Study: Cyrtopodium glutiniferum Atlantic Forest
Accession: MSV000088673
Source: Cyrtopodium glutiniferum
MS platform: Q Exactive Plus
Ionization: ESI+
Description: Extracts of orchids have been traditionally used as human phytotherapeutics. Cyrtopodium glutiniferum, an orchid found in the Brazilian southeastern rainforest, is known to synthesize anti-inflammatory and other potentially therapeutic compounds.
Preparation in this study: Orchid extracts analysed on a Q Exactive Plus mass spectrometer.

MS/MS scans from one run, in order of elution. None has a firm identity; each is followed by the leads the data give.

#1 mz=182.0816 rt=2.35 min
[182.0818]=100 "precursor"; [165.1027]=20; [164.0711]=44 "C9H10NO2+ loss of H2O"; [159.9695]=12
[146.0605]=17 "C9H8NO+ loss of 2 H2O"; [136.0761]=16 "C8H10NO+ loss of CH2O2"; [131.9747]=19; [113.9643]=23
[95.0499]=39 "C6H7O+ loss of C3H5NO2"; [67.0551]=24 "C5H7+"
C9H12NO3+; most likely C9H11NO3 as [M+H]+. No structure assigned.

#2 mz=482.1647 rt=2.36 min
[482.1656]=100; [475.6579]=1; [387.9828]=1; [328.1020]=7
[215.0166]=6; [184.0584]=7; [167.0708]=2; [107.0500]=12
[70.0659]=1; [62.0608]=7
Fragments with one fitting formula: 107.0500 C7H7O+, 70.0659 C4H8N+, 62.0608 C2H8NO+.

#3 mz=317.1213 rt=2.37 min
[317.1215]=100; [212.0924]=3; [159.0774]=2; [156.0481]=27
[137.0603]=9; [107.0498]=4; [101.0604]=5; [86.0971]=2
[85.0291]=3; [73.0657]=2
Ion formula probably C12H22NaO8+. This spectrum alone may not be enough to confirm it.

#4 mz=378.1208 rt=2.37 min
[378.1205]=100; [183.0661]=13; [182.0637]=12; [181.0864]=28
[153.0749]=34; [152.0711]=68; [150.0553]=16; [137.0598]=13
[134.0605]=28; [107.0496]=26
Fragments with one fitting formula: 152.0711 C8H10NO2+, 134.0605 C8H8NO+, 107.0496 C7H7O+.

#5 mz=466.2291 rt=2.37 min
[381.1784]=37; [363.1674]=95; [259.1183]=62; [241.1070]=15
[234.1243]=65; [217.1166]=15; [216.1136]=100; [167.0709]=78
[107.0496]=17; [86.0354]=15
Fragments with one fitting formula: 107.0496 C7H7O+.

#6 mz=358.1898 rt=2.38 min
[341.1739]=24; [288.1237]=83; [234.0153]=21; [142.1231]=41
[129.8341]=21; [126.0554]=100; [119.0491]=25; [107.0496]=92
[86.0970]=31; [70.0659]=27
Fragments with one fitting formula: 142.1231 C8H16NO+, 126.0554 C6H8NO2+, 107.0496 C7H7O+, 86.0970 C5H12N+, 70.0659 C4H8N+.

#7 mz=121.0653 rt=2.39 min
[121.0656]=100 "precursor"; [105.0706]=90; [103.0549]=40 "C8H7+ loss of H2O"; [95.0500]=12 "C6H7O+ loss of C2H2"
[94.0659]=42; [93.0706]=60 "C7H9+ loss of CO"; [93.0454]=12; [91.0550]=32 "C7H7+ loss of CH2O"
[80.0503]=9; [79.0550]=10 "C6H7+ loss of C2H2O"
Ion formula C8H9O+; adduct and structure open.

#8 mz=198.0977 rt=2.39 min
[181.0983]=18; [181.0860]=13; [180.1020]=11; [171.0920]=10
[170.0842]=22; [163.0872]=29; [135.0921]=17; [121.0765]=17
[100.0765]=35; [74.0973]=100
Ion formula probably C6H16NO6+.

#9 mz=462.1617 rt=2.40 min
[462.1643]=20 "precursor"; [431.1182]=12; [403.1225]=6; [375.1249]=3
[283.0812]=10; [123.0445]=11 "C7H7O2+"; [108.0531]=4; [107.0498]=100 "C7H7O+"
[97.0290]=7 "C5H5O2+"; [85.0292]=20 "C4H5O2+"
Ion formula probably C19H28NO12+.

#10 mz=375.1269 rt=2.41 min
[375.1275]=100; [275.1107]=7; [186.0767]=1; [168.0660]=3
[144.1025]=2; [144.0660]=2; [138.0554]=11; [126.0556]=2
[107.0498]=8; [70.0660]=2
Fragments with one fitting formula: 168.0660 C8H10NO3+, 144.1025 C7H14NO2+, 144.0660 C6H10NO3+, 138.0554 C7H8NO2+, 126.0556 C6H8NO2+, 107.0498 C7H7O+, 70.0660 C4H8N+.

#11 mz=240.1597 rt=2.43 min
[240.1601]=100 "precursor"; [223.1098]=5; [222.1125]=3; [167.0708]=19 "C9H11O3+ loss of C4H11N"
[151.0759]=9 "C9H11O2+ loss of C4H11NO"; [138.0636]=8; [137.0602]=70 "C8H9O2+"; [93.0374]=23
[81.0342]=3 "C5H5O+"; [60.0817]=5 "C3H10N+"
Ion formula probably C13H22NO3+.

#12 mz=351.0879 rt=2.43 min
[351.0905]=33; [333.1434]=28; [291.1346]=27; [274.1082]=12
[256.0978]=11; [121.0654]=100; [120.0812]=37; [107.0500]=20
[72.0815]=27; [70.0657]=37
Fragments with one fitting formula: 121.0654 C8H9O+, 120.0812 C8H10N+, 107.0500 C7H7O+, 72.0815 C4H10N+, 70.0657 C4H8N+.

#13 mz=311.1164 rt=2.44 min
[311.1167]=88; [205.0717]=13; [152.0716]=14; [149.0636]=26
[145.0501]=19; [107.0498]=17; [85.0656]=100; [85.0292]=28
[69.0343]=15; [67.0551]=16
Losses from the precursor: C6H10O5 to 149.0636. Fragments with one fitting formula: 152.0716 C8H10NO2+, 145.0501 C6H9O4+, 107.0498 C7H7O+, 85.0656 C5H9O+, 85.0292 C4H5O2+, 69.0343 C4H5O+.

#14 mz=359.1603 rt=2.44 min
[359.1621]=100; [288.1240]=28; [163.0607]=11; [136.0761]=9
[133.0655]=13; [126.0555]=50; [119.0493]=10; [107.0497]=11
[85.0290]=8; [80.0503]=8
Fragments with one fitting formula: 136.0761 C8H10NO+, 126.0555 C6H8NO2+, 119.0493 C8H7O+, 107.0497 C7H7O+, 85.0290 C4H5O2+, 80.0503 C5H6N+. Tentative formulas, best first: C19H23N2O5+ (score 0.37, explains 88%).

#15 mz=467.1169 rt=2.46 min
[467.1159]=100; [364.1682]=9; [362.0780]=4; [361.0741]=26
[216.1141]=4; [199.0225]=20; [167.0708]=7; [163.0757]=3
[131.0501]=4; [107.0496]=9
Fragments with one fitting formula: 107.0496 C7H7O+.

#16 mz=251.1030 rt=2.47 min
[251.1034]=58 "precursor"; [233.0928]=21 "C12H13N2O3+ loss of H2O"; [206.0818]=33 "C11H12NO3+ loss of CH3NO"; [194.0817]=22 "C10H12NO3+ loss of C2H3NO"
[191.0829]=26 "C10H11N2O2+ loss of C2H4O2"; [146.0605]=23 "C9H8NO+"; [144.0660]=27 "C6H10NO3+"; [118.0657]=23 "C8H8N+"
[108.0450]=42 "C6H6NO+"; [98.9849]=100
Ion formula probably C12H15N2O4+.

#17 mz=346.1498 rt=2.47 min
[329.1828]=9; [219.1347]=15; [173.1288]=6; [166.0866]=10 "C9H12NO2+"
[132.1022]=6; [108.0532]=11; [107.0498]=100 "C7H7O+"; [101.0714]=10
[86.0970]=9; [60.0452]=9
C15H24NO8+; most likely C15H20O8 as [M+NH4]+. No structure assigned.
Structure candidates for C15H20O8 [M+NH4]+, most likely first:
Salicin, 6'-acetate, CC(=O)OCC1OC(Oc2ccccc2CO)C(O)C(O)C1O, p=0.11
not listed, p=0.89

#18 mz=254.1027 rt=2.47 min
[254.1033]=100 "precursor"; [237.1246]=28; [236.0922]=31 "C12H14NO4+ loss of H2O"; [208.0433]=90
[195.1132]=24; [134.0968]=48 "C9H12N+"; [127.0395]=23 "C6H7O3+"; [98.9850]=81
[85.0290]=31 "C4H5O2+"; [81.0344]=36 "C5H5O+"
Ion formula C12H16NO5+; adduct and structure open.

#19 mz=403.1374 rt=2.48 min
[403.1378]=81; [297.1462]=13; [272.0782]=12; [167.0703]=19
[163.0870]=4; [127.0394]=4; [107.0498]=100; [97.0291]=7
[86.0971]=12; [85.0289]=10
Fragments with one fitting formula: 107.0498 C7H7O+, 97.0291 C5H5O2+, 86.0971 C5H12N+, 85.0289 C4H5O2+.

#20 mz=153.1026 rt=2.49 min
[153.1026]=100 "precursor"; [136.0957]=7; [136.0762]=18 "C8H10NO+ loss of NH3"; [135.0921]=49 "C8H11N2+ loss of H2O"
[126.0555]=44; [125.0715]=14 "C6H9N2O+ loss of C2H4"; [123.0922]=39 "C7H11N2+ loss of CH2O"; [108.0814]=7 "C7H10N+ loss of CH3NO"
[108.0450]=32 "C6H6NO+ loss of C2H7N"; [80.0503]=9 "C5H6N+ loss of C3H7NO"
Ion formula probably C8H13N2O+.

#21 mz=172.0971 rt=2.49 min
[172.0975]=92 "precursor"; [156.0687]=61; [133.0528]=71; [130.0868]=90 "C6H12NO2+ loss of C2H2O"
[126.0919]=51 "C7H12NO+ loss of CH2O2"; [126.0555]=58 "C6H8NO2+ loss of C2H6O"; [113.0603]=43 "C6H9O2+ loss of C2H5NO"; [84.0816]=56 "C5H10N+ loss of C3H4O3"
[74.0245]=100 "C2H4NO2+ loss of C6H10O"; [60.0453]=88 "C2H6NO+"
C8H14NO3+; most likely C8H13NO3 as [M+H]+. No structure assigned. This scan alone may not settle the call.

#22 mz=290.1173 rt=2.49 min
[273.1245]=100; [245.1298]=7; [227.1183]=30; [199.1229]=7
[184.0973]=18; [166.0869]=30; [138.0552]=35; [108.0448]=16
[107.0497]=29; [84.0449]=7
Fragments with one fitting formula: 138.0552 C7H8NO2+, 108.0448 C6H6NO+, 107.0497 C7H7O+, 84.0449 C4H6NO+.

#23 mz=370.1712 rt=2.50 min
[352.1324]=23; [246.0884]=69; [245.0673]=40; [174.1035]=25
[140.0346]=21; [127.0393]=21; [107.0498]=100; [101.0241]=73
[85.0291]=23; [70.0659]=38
Fragments with one fitting formula: 174.1035 C10H12N3+, 140.0346 C6H6NO3+, 127.0393 C6H7O3+, 107.0498 C7H7O+, 101.0241 C4H5O3+, 85.0291 C4H5O2+, 70.0659 C4H8N+.

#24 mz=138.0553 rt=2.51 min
[138.0552]=100 "precursor"; [121.0764]=57; [121.0654]=20; [121.0402]=50
[110.0607]=33 "C6H8NO+ loss of CO"; [95.0499]=18 "C6H7O+ loss of HNCO"; [93.0707]=16; [83.0499]=21 "C5H7O+ loss of C2HNO"
[82.0659]=28 "C5H8N+ loss of C2O2"; [67.0551]=18 "C5H7+ loss of C2HNO2"
Ion formula probably C7H8NO2+.

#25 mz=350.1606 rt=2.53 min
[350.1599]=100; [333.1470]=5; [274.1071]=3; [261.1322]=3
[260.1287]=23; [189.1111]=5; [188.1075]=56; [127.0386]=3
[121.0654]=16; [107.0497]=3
Losses from the precursor: C6H10O5 to 188.1075. Fragments with one fitting formula: 121.0654 C8H9O+, 107.0497 C7H7O+.

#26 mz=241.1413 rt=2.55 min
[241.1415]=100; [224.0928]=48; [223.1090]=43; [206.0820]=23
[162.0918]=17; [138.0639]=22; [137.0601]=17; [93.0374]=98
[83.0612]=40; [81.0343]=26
Fragments with one fitting formula: 83.0612 C4H7N2+.

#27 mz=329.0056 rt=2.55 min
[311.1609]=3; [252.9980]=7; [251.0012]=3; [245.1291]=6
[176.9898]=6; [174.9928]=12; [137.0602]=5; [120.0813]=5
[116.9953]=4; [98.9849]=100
Ion formula probably C9H19Cl3O4P+. The selected precursor is its M+2 isotope peak.

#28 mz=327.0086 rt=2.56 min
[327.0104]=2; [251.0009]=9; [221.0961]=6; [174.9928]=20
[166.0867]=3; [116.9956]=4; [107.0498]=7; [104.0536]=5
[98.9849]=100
Ion formula probably C9H19Cl3O4P+.

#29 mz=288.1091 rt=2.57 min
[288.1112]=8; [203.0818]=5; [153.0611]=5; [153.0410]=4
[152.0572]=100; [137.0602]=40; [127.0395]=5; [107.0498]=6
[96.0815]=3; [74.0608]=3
Fragments with one fitting formula: 127.0395 C6H7O3+, 107.0498 C7H7O+. Tentative formulas, best first: C13H22NO2S2+ (score 0.35, explains 81%).

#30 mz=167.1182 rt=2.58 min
[167.1184]=26 "precursor"; [150.0918]=35 "C9H12NO+ loss of NH3"; [150.0554]=21; [149.0713]=21
[139.1234]=16 "C8H15N2+ loss of CO"; [126.0555]=46; [122.0970]=78 "C8H12N+ loss of CH3NO"; [108.0451]=43 "C6H6NO+ loss of C3H9N"
[84.9605]=17; [72.0816]=100 "C4H10N+ loss of C5H5NO"
C9H15N2O+; most likely C9H14N2O as [M+H]+. No structure assigned.
